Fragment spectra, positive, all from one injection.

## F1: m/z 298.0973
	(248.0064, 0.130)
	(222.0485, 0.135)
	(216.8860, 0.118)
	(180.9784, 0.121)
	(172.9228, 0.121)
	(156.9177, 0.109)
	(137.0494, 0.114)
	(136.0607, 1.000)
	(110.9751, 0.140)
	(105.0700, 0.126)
Likely formula C11H15N5O3S ([M+H]+, ion C11H16N5O3S+). This scan alone may not settle the call. Estimated probability 0.73. Observed at 152 s.
Peak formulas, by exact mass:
- 105.0700 = C8H9+ (loss of C3H7N5O3S)
- 136.0607 = C5H6N5+ (loss of C6H10O3S)
Structure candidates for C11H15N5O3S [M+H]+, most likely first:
- CSC1C(O)C(CO)OC1n1cnc2c(N)ncnc21, p=0.09
- 5'-methylthioadenosine, CSCC1OC(n2cnc3c(N)ncnc32)C(O)C1O, p=0.05
- CSC1C(CO)OC(n2cnc3c(N)ncnc32)C1O, p=0.03
- something else, p=0.83

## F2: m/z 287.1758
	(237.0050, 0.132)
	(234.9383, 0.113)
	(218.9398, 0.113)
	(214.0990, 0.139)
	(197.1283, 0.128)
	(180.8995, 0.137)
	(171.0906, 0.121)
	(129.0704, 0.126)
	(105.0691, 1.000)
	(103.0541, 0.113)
Tentative composition C17H23N2O2+. Estimated probability 0.57. Observed at 179 s.
Peak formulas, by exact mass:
- 103.0541 = C8H7+ (loss of C9H16N2O2)
- 105.0691 = C8H9+ (loss of C9H14N2O2)
- 129.0704 = C10H9+ (loss of C7H14N2O2)
- 171.0906 = C11H11N2+ (loss of C6H12O2)
- 197.1283 = C10H17N2O2+ (loss of C7H6)

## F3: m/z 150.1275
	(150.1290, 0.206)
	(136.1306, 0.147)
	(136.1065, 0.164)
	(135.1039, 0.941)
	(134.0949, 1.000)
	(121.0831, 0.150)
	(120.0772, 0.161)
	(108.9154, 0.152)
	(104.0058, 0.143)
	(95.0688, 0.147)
Tentative composition C10H16N+. This scan alone may not settle the call. Observed at 205 s.

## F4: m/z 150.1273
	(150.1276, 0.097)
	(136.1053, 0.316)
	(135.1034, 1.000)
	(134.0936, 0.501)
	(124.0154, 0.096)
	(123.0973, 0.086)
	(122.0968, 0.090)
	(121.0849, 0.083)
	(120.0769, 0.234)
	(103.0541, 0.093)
Tentative composition C10H16N+. This scan alone may not settle the call. Much of the strong signal is not assigned to this ion. Observed at 235 s.

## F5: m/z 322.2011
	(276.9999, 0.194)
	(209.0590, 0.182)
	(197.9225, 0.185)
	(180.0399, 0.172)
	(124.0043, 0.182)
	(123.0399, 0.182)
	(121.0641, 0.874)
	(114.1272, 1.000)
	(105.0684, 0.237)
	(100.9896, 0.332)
Tentative composition C18H28NO4+. Much of the strong signal is not assigned to this ion. Observed at 256 s.

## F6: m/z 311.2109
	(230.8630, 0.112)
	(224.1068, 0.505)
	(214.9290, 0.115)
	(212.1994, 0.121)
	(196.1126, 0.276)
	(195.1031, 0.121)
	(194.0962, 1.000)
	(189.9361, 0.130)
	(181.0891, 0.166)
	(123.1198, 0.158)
Tentative composition C20H27N2O+. Estimated probability 0.54. Observed at 274 s.
Peak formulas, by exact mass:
- 194.0962 = C14H12N+ (loss of C6H15NO)
- 196.1126 = C14H14N+ (loss of C6H13NO)
- 224.1068 = C15H14NO+ (loss of C5H13N)

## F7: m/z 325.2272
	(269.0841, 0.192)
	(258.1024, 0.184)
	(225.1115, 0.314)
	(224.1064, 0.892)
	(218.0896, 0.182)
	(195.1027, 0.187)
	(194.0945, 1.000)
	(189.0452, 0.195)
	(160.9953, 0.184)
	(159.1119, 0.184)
Tentative composition C21H29N2O+. This scan alone may not settle the call. Much of the strong signal is not assigned to this ion. Observed at 280 s.

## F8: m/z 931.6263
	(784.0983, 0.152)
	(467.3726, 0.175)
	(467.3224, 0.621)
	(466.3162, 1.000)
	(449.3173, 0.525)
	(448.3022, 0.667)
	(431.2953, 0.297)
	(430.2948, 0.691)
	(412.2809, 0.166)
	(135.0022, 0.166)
Tentative composition C52H87N2O12+. Estimated probability 0.86. Observed at 281 s.
Peak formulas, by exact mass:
- 135.0022 = C2H3N2O5+
- 412.2809 = C26H38NO3+
- 430.2948 = C26H40NO4+
- 466.3162 = C26H44NO6+

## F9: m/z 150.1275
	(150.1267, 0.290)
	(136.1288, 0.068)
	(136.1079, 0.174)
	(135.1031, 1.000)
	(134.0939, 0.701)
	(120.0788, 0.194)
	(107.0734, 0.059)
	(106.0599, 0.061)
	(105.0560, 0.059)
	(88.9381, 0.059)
Tentative composition C10H16N+. This scan alone may not settle the call. Estimated probability 0.68. Observed at 303 s.
Peak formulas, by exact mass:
- 120.0788 = C8H10N+ (loss of C2H6)
- 150.1267 = C10H16N+ (precursor)

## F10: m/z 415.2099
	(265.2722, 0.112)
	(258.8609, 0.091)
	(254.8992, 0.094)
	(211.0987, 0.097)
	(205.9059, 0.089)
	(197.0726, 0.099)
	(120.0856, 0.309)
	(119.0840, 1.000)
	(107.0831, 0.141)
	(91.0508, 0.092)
Tentative composition C22H32NaO6+. This scan alone may not settle the call. Estimated probability 0.85. Observed at 341 s.
Structure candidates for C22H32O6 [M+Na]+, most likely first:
- CC(=O)OC1(C)C(OC(=O)C2(C)OC2C)CCC2(C)CC(=O)C(=C(C)C)CC21, p=0.32
- something else, p=0.68

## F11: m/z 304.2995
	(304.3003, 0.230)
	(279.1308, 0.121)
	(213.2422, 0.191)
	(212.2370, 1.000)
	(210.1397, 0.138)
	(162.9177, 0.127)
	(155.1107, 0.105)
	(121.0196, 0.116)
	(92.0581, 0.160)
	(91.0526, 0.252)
Likely Benzododecinium, CCCCCCCCCCCC[N+](C)(C)Cc1ccccc1 or a close isomer (C21H38N, [M]+). Likely class: Benzene and substituted derivatives. Estimated probability 0.87. Observed at 362 s.
Peak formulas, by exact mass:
- 91.0526 = C7H7+
- 212.2370 = C14H30N+ (loss of C7H8)
- 304.3003 = C21H38N+ (precursor)
Structure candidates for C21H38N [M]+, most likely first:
- Benzododecinium, CCCCCCCCCCCC[N+](C)(C)Cc1ccccc1, p=0.87
- benzyl-decyl-diethylazanium, CCCCCCCCCC[N+](CC)(CC)Cc1ccccc1, p=0.03
- something else, p=0.10

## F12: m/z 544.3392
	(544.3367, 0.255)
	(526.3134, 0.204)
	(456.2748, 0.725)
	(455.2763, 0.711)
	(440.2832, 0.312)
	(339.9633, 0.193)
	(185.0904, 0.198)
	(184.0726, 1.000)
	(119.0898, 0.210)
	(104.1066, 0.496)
Tentative composition C28H51NO7P+. Estimated probability 0.54. Observed at 364 s.
Peak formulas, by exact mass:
- 104.1066 = C5H14NO+
- 184.0726 = C5H15NO4P+
- 440.2832 = C27H38NO4+ (loss of CH13O3P)
- 544.3367 = C28H51NO7P+ (precursor)

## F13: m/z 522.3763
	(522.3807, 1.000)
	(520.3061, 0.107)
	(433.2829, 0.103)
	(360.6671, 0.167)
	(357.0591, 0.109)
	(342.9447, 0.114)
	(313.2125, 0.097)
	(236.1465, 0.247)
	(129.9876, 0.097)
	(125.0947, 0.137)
Tentative composition C30H52NO6+. This scan alone may not settle the call. Observed at 374 s.

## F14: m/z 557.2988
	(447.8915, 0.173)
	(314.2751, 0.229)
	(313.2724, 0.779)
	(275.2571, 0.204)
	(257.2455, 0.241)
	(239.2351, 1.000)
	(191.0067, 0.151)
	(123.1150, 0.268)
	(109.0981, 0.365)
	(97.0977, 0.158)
A weak lead: SQMG 16:0, C25H48O11S, [M+H]+. Observed at 382 s.

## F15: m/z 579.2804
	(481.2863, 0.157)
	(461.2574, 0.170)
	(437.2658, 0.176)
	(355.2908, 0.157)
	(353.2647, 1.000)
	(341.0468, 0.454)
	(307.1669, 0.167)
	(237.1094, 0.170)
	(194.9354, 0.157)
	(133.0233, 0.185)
Probably SQMG 16:0, C25H48O11S, as [M+Na]+. Estimated probability 0.80. Observed at 385 s.
Peak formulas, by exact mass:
- 341.0468 = C9H18NaO10S+
- 437.2658 = C23H42NaO4S+ (loss of C2H6O7)
- 481.2863 = C23H45O8S+ (loss of C2H3NaO3)

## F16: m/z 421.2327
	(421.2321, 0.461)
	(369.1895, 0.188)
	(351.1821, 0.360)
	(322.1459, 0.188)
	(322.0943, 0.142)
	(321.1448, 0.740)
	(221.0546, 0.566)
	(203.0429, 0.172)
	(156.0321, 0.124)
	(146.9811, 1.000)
[M+Na]+ of C18H39O7P; best candidate, uncertain: Tri(butoxyethyl)phosphate, CCCCOCCOP(=O)(OCCOCCCC)OCCOCCCC. Likely class: Organic phosphoric acids and derivatives. Estimated probability 0.62. Observed at 393 s.
Peak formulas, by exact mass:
- 146.9811 = C2H5NaO4P+
- 203.0429 = C6H13NaO4P+
- 321.1448 = C12H27NaO6P+ (loss of C6H12O)
- 421.2321 = C18H39NaO7P+ (precursor)
Structure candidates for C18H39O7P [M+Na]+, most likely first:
- Tri(butoxyethyl)phosphate, CCCCOCCOP(=O)(OCCOCCCC)OCCOCCCC, p=0.66
- something else, p=0.34

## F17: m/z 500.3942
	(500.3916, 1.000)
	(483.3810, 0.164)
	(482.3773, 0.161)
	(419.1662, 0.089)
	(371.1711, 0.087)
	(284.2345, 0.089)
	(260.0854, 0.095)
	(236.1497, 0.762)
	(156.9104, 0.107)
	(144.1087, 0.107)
Tentative composition C28H54NO6+. Estimated probability 0.74. Observed at 402 s.
Peak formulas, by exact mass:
- 236.1497 = C10H22NO5+
- 482.3773 = C28H52NO5+ (loss of H2O)
- 500.3916 = C28H54NO6+ (precursor)

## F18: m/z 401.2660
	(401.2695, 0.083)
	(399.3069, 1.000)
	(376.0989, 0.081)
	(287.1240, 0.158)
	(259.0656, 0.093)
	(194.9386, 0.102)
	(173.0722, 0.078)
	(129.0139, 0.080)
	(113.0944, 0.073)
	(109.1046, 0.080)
Tentative composition C23H38NaO4+. This ion alone may not settle the call. Much of the strong signal is not assigned to this ion. Observed at 441 s.

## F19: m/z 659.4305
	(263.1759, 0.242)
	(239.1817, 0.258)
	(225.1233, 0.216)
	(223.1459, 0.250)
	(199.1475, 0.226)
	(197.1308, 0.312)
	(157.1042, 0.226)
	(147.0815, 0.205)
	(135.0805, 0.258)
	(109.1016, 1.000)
[M+H]+ of C42H58O6; best candidate, uncertain: Fucoxanthin, CC(=O)OC1CC(C)(C)C(=C=CC(C)=CC=CC(C)=CC=CC=C(C)C=CC=C(C)C(=O)CC23OC2(C)CC(O)CC3(C)C)C(C)(O)C1. Likely class: Prenol lipids. Estimated probability 0.57. Observed at 475 s.
Peak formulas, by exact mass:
- 109.1016 = C8H13+
- 135.0805 = C9H11O+
- 147.0815 = C10H11O+
- 197.1308 = C15H17+
- 199.1475 = C15H19+
- 223.1459 = C17H19+
- 263.1759 = C20H23+
Structure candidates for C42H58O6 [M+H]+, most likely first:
- Fucoxanthin, CC(=O)OC1CC(C)(C)C(=C=CC(C)=CC=CC(C)=CC=CC=C(C)C=CC=C(C)C(=O)CC23OC2(C)CC(O)CC3(C)C)C(C)(O)C1, p=0.57
- COC(=O)C1CC(C)(C)C(=C=CC(C)=CC=CC(C)=CC=CC=C(C)C=CC=C(C)C(=O)CC23OC2(C)CC(O)CC3(C)C)C(C)(O)C1, p=0.07
- something else, p=0.36

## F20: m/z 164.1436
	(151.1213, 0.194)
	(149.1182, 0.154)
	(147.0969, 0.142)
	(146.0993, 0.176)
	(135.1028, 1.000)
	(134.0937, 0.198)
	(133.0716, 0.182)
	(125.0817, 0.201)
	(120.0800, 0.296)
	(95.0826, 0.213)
Tentative composition C11H18N+. Much of the strong signal is not assigned to this ion. Observed at 502 s.

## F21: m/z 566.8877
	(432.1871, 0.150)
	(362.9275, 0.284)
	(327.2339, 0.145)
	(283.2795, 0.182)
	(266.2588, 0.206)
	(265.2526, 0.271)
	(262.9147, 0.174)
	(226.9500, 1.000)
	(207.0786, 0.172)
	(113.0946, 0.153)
Probably not a sample metabolite as such: salt cluster ion, C8O8F12Na5+. This scan alone may not settle the call. Estimated probability 0.83. Observed at 506 s.

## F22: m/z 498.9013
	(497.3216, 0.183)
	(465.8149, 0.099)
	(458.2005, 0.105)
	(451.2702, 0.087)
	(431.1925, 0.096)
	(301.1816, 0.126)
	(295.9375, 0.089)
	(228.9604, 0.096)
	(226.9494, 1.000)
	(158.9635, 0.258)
Likely inorganic or metal-containing ion. This scan alone may not settle the call. Estimated probability 0.76. Observed at 507 s.

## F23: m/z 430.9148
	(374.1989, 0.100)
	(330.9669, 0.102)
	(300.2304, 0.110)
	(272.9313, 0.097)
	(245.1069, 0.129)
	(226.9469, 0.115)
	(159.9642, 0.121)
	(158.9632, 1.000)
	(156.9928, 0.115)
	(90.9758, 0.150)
Likely inorganic or metal-containing ion. Estimated probability 0.80. Observed at 526 s.

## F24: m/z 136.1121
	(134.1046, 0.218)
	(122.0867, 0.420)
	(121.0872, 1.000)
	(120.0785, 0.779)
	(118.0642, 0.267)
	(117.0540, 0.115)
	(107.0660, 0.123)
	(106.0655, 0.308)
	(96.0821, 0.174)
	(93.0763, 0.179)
Tentative composition C9H14N+. This scan alone may not settle the call. Much of the strong signal is not assigned to this ion. Observed at 550 s.

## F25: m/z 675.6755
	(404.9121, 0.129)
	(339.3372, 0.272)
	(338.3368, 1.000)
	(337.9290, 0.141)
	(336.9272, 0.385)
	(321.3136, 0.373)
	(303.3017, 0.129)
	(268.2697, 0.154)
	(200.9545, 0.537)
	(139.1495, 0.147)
Tentative composition C44H87N2O2+. This ion alone may not settle the call. Observed at 552 s.

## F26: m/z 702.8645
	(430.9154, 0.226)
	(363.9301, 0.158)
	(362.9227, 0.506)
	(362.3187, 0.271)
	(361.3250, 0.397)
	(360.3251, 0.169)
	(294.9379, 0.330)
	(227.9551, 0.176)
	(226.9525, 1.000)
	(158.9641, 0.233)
Probably not a sample metabolite as such: salt cluster ion, C7H14O21P2Na9+. This scan alone may not settle the call. Estimated probability 0.75. Observed at 553 s.

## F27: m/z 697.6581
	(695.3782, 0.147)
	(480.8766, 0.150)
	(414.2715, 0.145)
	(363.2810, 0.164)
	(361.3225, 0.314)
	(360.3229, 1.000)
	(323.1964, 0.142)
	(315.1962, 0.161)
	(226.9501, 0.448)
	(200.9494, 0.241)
Tentative composition C44H86N2NaO2+. This ion alone may not settle the call. Much of the strong signal is not assigned to this ion. Observed at 554 s.

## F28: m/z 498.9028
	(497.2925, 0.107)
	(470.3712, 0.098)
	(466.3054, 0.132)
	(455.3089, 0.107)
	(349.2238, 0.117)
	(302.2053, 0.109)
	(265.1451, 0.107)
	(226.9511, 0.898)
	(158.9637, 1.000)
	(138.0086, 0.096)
Likely inorganic or metal-containing ion. Estimated probability 0.80. Observed at 556 s.

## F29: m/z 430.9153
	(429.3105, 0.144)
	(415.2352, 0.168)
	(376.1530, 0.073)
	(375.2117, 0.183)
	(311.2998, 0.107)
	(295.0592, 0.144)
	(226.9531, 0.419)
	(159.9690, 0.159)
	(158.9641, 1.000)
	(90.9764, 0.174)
Likely inorganic or metal-containing ion. Estimated probability 0.80. Observed at 558 s.

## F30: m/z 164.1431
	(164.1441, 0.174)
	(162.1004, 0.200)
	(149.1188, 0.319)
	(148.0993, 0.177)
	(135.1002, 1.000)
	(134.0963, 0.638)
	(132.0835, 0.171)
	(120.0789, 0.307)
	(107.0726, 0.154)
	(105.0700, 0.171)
Tentative composition C11H18N+. This scan alone may not settle the call. Much of the strong signal is not assigned to this ion. Observed at 574 s.

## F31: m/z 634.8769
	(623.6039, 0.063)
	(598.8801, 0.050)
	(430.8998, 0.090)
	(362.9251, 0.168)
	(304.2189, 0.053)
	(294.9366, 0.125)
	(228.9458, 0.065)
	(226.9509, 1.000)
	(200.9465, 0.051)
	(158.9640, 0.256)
Likely inorganic or metal-containing ion. This scan alone may not settle the call. Estimated probability 0.78. Observed at 575 s.

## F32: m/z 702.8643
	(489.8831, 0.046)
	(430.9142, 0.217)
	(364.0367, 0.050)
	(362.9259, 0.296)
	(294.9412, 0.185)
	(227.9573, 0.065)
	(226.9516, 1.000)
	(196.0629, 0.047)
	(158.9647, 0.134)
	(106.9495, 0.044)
Probably not a sample metabolite as such: salt cluster ion, C7H14O21P2Na9+. This scan alone may not settle the call. Estimated probability 0.68. Observed at 581 s.

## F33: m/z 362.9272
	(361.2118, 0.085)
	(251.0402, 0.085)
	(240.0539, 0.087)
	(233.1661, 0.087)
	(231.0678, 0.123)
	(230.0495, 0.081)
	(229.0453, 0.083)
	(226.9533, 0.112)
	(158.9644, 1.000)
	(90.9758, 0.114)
Likely inorganic or metal-containing ion. Estimated probability 0.80. Observed at 588 s.

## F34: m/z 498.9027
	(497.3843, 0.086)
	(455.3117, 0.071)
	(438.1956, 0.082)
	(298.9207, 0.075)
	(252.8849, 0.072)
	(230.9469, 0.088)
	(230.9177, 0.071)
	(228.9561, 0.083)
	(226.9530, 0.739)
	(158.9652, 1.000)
Likely inorganic or metal-containing ion. Estimated probability 0.80. Observed at 590 s.

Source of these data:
Source given for the study: Scleractinia
Instrument: maXis
Preparation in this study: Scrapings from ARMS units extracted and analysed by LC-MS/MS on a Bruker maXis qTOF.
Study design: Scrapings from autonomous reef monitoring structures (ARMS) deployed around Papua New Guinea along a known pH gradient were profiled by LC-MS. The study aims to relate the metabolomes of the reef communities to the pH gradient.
Sample metadata: method: maXis qTOF LC-MS; setting: coral reef with pH gradient, Papua New Guinea; material: ARMS unit scrapings
Data set: Papua New Guinea pH gradient ARMS
Keywords: marine, coral, ARMS
Accession: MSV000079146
